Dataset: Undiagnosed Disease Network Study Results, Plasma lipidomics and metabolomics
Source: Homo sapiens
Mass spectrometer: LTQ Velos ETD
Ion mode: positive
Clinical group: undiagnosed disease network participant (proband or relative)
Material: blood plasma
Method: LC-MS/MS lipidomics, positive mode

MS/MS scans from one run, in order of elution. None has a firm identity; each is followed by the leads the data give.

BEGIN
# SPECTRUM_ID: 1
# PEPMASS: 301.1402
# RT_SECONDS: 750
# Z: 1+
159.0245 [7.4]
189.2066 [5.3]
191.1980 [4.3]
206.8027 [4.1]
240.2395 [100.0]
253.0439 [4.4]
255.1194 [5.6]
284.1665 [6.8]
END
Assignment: The ion is C16H22NaO4+. Another ion of the same compound would help confirm this.

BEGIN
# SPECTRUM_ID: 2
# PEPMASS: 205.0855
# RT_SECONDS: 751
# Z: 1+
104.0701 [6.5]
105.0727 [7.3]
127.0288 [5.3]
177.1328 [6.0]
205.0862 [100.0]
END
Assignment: Best ion formula, uncertain: C12H13O3+. This scan alone may not settle the call.

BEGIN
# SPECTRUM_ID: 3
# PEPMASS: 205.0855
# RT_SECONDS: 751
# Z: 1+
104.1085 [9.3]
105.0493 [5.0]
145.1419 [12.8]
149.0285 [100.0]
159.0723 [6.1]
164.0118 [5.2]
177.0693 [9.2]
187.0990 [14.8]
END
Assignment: Best ion formula, uncertain: C12H13O3+. This scan alone may not settle the call. Much of the strong signal is not assigned to this ion.

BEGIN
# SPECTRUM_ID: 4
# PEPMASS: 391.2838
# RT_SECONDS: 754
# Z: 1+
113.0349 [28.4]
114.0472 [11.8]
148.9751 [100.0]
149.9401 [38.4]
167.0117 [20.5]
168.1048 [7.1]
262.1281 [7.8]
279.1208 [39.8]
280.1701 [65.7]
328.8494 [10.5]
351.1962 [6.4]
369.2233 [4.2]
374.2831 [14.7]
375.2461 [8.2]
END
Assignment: Best ion formula, uncertain: C24H39O4+. This scan alone may not settle the call. Much of the strong signal is not assigned to this ion.

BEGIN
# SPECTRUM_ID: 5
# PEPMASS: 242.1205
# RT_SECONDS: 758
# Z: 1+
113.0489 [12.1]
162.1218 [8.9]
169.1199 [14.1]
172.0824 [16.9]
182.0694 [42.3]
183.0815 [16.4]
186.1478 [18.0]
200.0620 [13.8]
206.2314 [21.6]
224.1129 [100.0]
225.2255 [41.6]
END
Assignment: Best ion formula, uncertain: C12H20NO2S+. This scan alone may not settle the call. Much of the strong signal is not assigned to this ion.

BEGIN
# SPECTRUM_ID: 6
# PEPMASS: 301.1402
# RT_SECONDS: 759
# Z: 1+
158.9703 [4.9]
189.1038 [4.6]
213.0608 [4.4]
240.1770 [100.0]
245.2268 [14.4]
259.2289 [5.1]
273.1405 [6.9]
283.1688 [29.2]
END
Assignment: Best ion formula, uncertain: C16H22NaO4+. This scan alone may not settle the call.

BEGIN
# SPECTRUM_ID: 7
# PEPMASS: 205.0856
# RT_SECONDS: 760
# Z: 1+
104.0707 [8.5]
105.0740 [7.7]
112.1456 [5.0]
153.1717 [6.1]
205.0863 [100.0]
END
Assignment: Best ion formula, uncertain: C12H13O3+. This scan alone may not settle the call.

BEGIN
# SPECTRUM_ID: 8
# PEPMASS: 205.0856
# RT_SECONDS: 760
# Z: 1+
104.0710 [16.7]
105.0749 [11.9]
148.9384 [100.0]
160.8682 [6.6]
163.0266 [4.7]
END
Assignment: Best ion formula, uncertain: C12H13O3+. This scan alone may not settle the call. Much of the strong signal is not assigned to this ion.

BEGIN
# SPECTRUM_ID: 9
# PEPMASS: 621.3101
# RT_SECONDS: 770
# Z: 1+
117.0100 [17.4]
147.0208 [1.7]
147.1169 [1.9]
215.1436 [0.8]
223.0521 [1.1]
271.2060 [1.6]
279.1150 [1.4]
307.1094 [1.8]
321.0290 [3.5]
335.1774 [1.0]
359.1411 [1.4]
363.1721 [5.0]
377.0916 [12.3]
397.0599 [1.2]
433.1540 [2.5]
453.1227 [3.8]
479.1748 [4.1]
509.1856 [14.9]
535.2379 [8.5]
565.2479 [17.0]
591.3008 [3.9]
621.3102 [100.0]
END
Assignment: C33H51O7P2+; most likely C33H50O7P2 as [M+H]+. No structure assigned. This scan alone may not settle the call. Confidence 0.87.
Assigned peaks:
147.0208: C5H8O3P+
147.1169: C11H15+
215.1436: C15H19O+
223.0521: C11H12O3P+
271.2060: C19H27O+
279.1150: C15H20O3P+
307.1094: C16H20O4P+
321.0290: C11H15O7P2+
335.1774: C19H28O3P+
359.1411: C20H24O4P+
363.1721: C20H28O4P+
377.0916: C15H23O7P2+
397.0599: C17H19O7P2+
433.1540: C19H31O7P2+
453.1227: C21H27O7P2+
479.1748: C24H33O6P2+
509.1856: C25H35O7P2+
535.2379: C28H41O6P2+
565.2479: C29H43O7P2+
591.3008: C32H49O6P2+
621.3102: precursor
Ranked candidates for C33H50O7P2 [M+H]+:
CC(C)(C)c1ccc(OP2OCC3(CO2)COP(=O)(Oc2ccc(C(C)(C)C)cc2C(C)(C)C)OC3)c(C(C)(C)C)c1: 0.29
CC(C)(C)c1ccc(OP2(=O)OCC3(CO2)COP(=O)(c2ccc(C(C)(C)C)cc2C(C)(C)C)OC3)c(C(C)(C)C)c1 (in silico): 0.03
none of these: 0.68

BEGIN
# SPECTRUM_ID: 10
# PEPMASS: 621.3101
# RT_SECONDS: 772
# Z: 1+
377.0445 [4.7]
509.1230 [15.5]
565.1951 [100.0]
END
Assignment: The ion is C33H51O7P2+. This scan alone may not settle the call. Much of the strong signal is not assigned to this ion.

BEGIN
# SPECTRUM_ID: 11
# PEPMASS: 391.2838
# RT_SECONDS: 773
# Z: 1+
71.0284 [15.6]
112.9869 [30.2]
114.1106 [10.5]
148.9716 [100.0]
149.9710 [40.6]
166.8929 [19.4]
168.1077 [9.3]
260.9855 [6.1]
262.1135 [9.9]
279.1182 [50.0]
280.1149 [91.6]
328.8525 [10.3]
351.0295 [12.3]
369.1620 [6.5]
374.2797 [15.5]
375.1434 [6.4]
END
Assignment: Best ion formula, uncertain: C24H39O4+. This scan alone may not settle the call. Much of the strong signal is not assigned to this ion.

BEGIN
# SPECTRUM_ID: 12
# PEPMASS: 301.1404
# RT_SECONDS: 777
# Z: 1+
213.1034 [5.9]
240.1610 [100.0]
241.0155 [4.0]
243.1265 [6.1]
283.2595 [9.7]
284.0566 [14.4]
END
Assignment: The ion is C16H22NaO4+. Another ion of the same compound would help confirm this.

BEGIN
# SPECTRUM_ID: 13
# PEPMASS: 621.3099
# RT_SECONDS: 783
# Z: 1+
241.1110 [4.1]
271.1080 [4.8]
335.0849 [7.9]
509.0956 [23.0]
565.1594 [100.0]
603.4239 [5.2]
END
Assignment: The ion is C33H51O7P2+. This scan alone may not settle the call. Much of the strong signal is not assigned to this ion.

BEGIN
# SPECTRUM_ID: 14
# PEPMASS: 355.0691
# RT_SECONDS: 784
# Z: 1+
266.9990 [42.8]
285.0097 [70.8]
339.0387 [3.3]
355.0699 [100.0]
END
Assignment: Reads as siloxane background ion. Confidence 0.95.

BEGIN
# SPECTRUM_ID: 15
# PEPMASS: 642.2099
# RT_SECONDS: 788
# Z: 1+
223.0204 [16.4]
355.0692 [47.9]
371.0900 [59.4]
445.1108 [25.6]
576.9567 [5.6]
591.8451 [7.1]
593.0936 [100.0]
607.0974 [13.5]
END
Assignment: Reads as siloxane background ion. This scan alone may not settle the call. Confidence 0.93.

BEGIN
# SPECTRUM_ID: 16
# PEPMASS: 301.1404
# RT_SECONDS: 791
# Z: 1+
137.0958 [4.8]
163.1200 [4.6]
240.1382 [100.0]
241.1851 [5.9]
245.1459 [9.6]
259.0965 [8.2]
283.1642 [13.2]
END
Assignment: Best ion formula, uncertain: C16H22NaO4+. Another ion of the same compound would help confirm this.

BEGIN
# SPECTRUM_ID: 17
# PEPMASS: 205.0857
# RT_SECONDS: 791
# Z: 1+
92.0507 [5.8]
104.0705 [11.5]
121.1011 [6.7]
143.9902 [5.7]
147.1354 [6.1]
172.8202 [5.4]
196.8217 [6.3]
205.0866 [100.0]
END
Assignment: Best ion formula, uncertain: C12H13O3+. This scan alone may not settle the call.

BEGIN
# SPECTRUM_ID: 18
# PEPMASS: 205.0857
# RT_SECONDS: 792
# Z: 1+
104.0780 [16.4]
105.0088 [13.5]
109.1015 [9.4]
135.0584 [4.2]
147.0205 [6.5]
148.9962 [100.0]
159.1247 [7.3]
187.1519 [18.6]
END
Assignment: Best ion formula, uncertain: C12H13O3+. This scan alone may not settle the call. Much of the strong signal is not assigned to this ion.

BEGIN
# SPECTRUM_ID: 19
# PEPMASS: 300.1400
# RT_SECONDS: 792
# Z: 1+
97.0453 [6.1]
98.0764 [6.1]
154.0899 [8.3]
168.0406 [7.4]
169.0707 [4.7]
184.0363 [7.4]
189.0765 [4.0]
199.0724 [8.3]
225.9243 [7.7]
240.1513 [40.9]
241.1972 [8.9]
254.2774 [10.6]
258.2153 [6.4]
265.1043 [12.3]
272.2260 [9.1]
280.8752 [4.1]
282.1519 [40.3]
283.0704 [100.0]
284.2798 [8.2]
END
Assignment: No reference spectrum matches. No confident formula. Losses from the precursor: H2O + NH3 to 265.1043.

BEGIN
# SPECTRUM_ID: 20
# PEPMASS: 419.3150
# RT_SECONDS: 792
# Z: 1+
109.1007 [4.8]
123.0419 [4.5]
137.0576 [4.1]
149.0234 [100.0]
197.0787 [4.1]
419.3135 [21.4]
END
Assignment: [M+H]+ of C26H42O4; a weak lead is Diisononyl phthalate, CC(C)CCCCCCOC(=O)c1ccccc1C(=O)OCCCCCCC(C)C or something close to it. Likely class: Benzene and substituted derivatives. Confidence 0.61.
Assigned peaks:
109.1007: C8H13+
149.0234: C8H5O3+
419.3135: precursor
Ranked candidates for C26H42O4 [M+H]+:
Diisononyl phthalate, CC(C)CCCCCCOC(=O)c1ccccc1C(=O)OCCCCCCC(C)C: 0.61
Octyl decyl phthalate, CCCCCCCCCCOC(=O)c1ccccc1C(=O)OCCCCCCCC: 0.03
Dinonyl phthalate, CCCCCCCCCOC(=O)c1ccccc1C(=O)OCCCCCCCCC: 0.03
none of these: 0.33

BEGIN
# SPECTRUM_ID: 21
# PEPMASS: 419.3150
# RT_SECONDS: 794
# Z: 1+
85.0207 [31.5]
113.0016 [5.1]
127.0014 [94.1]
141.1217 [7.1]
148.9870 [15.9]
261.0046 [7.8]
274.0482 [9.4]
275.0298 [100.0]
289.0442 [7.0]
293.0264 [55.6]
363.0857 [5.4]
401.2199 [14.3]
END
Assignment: The ion is C26H43O4+. This scan alone may not settle the call. Much of the strong signal is not assigned to this ion.

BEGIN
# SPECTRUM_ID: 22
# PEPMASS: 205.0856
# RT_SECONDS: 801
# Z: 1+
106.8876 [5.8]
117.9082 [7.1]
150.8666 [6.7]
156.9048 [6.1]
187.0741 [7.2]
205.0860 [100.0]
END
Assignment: Best ion formula, uncertain: C12H13O3+.
